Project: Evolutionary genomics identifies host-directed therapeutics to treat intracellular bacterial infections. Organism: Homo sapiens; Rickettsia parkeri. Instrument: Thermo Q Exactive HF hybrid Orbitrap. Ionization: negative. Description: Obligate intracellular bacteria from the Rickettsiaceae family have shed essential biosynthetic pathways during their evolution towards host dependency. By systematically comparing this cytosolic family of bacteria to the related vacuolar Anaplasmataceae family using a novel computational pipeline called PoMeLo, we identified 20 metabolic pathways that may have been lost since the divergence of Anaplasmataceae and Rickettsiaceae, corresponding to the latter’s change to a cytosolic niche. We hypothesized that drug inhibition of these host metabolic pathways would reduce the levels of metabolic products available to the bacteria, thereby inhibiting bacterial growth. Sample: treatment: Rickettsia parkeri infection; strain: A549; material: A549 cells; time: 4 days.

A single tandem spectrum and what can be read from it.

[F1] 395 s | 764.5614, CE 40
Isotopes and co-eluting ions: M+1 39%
301.7957 , 100; 303.2337 , 69; 305.2478 , 39 [C20H33O2-]; 345.2809 , 37
78.9581 , 36 [O3P-]; 331.2643 , 20 [C22H35O2-]; 764.5555 , 18 [precursor]; 478.3266 , 17
Ion formula probably C44H79NO7P-.
